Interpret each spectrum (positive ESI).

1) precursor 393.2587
93.071 : 9
119.084 : 8
123.080 : 14 "C8H11O+"
133.102 : 17 "C10H13+"
135.117 : 13 "C10H15+"
141.088 : 9 "C6H14NaO2+"
147.116 : 17
149.093 : 10 "C8H14NaO+"
151.112 : 10 "C10H15O+"
159.116 : 13 "C12H15+"
165.092 : 9 "C10H13O2+"
173.131 : 8
187.145 : 9
189.127 : 10 "C13H17O+"
231.173 : 8 "C14H24NaO+"
233.152 : 18 "C13H22NaO2+"
355.262 : 10
393.258 : 100 "C21H38NaO5+ (precursor)"
Result: Ion formula probably C21H38NaO5+. This scan alone may not settle the call. Estimated probability 0.65. It comes off at 371 s.

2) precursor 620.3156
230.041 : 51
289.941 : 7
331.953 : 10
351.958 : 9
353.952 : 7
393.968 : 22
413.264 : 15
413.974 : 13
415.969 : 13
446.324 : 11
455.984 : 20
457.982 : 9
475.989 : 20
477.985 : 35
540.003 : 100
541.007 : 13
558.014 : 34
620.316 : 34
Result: Ion formula probably C34H47NNaO8+. Another ion of the same compound would help confirm this. Much of the strong signal is not assigned to this ion. It comes off at 357 s.

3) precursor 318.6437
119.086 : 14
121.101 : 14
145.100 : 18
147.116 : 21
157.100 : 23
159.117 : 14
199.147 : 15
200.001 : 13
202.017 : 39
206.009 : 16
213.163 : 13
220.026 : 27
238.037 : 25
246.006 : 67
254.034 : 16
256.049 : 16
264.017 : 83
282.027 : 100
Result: Formula: undetermined. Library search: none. It comes off at 356 s.

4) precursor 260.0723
159.066 : 3
175.044 : 6
200.069 : 7 "C12H10NO2+"
203.039 : 21
212.070 : 5 "C13H10NO2+"
216.047 : 16 "C12H10NOS+"
228.045 : 4
230.025 : 13 "C12H8NO2S+"
245.049 : 100
246.051 : 12
247.046 : 4
260.073 : 7 "C14H14NO2S+ (precursor)"
Result: Likely formula C14H13NO2S ([M+H]+, ion C14H14NO2S+). Estimated probability 0.88. It comes off at 357 s.

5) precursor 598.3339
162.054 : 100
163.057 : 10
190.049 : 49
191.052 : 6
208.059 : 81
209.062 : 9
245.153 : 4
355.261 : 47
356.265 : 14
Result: Tentative formulas, best first: C34H48NO8+ (score 0.25, explains 95%). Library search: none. It comes off at 352 s.

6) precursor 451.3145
93.070 : 6 "C7H9+"
97.100 : 7 "C7H13+"
125.096 : 10 "C8H13O+"
204.173 : 37 "C14H22N+"
205.180 : 11 "C11H25O3+"
210.184 : 100 "C13H24NO+"
211.187 : 10
227.210 : 29 "C13H27N2O+"
267.205 : 36 "C15H27N2O2+"
273.142 : 10 "C12H21N2O5+"
276.192 : 8 "C17H26NO2+"
290.211 : 14 "C18H28NO2+"
317.176 : 13
335.189 : 14
353.196 : 10
353.240 : 10 "C19H33N2O4+"
367.214 : 23
451.311 : 11 "C25H43N2O5+ (precursor)"
Result: Ion formula probably C25H43N2O5+. Estimated probability 0.66. It comes off at 349 s.

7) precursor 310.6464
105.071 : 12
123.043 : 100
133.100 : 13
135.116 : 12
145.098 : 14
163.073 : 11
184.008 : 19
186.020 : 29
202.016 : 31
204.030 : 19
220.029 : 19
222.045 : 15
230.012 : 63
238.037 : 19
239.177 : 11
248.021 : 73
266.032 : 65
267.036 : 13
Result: Formula: undetermined. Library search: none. It comes off at 372 s.

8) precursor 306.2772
81.070 : 6 "C6H9+"
93.070 : 6 "C7H9+"
97.028 : 6
107.084 : 9 "C8H11+"
108.091 : 6
111.043 : 8
119.084 : 6 "C9H11+"
121.101 : 15 "C9H13+"
133.102 : 11 "C10H13+"
145.099 : 7 "C11H13+"
149.093 : 6
151.111 : 9 "C10H15O+"
177.124 : 6 "C12H17O+"
180.096 : 8
181.100 : 6
195.134 : 7
196.139 : 6
306.277 : 100 "C20H36NO+ (precursor)"
Result: Ion formula probably C20H36NO+. Estimated probability 0.64. It comes off at 369 s.
Candidates for C20H35NO [M+H]+, with the chance of each: CC1(O)CCC2(C)C(CCC3C4CCC(N)C4(C)CCC32)C1 (10%) | Euglenophycin, CCCC=CCCC=CC=CC1CCCC(CCCCO)N1 (3%) | none of these (87%)

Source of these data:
Organism: Mus musculus
Acquired on: maXis
Preparation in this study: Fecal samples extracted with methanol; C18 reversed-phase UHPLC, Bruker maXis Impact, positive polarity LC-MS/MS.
Extract: methanol
Method: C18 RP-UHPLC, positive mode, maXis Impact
Material: feces
Dataset: SEED Mouse Fecal
Keywords: mouse, fecal, SEED
